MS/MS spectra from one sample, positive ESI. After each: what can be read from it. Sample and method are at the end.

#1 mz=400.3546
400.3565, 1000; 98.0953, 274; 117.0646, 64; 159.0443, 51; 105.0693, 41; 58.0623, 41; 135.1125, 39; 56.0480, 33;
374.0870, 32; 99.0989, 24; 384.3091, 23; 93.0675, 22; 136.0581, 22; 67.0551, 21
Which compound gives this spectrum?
C27H46NO+; most likely C27H45NO as [M+H]+. No structure assigned. Retention 2.0 min.
Structure candidates for C27H45NO [M+H]+, most likely first: CC1CCC(C(C)C2CCC3C4CC=C5CC(O)CCC5(C)C4CCC23C)NC1 (7%); CC(CN)CCC1OC2CC3C4CC=C5CCCCC5(C)C4CCC3(C)C2C1C (5%); none of these (88%)
Assigned peaks: 56.0480 = C3H6N+; 67.0551 = C5H7+; 98.0953 = C6H12N+; 105.0693 = C8H9+; 400.3565 = precursor

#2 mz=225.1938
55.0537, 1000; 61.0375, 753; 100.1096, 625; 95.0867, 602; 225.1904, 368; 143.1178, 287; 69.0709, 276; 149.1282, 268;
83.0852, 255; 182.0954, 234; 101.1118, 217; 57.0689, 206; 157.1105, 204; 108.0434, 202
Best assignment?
Tentatively Dicyclohexylurea, O=C(NC1CCCCC1)NC1CCCCC1 (C13H24N2O, [M+H]+). Much of the strong signal is not assigned to this ion. Retention 2.0 min.

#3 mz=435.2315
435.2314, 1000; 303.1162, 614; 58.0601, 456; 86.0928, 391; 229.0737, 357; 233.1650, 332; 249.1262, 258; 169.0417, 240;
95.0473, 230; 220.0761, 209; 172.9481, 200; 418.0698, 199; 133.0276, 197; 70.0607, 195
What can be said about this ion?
Formula: undetermined. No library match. Retention 2.0 min.

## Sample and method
Sample origin: Antarctic bacteria
Instrument: Agilent QTOF
Medium: GYA
Treatment: untreated control
Project: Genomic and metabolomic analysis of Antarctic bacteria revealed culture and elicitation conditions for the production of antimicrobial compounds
Keywords: Metabolome, Antarctic, Bacteria
MassIVE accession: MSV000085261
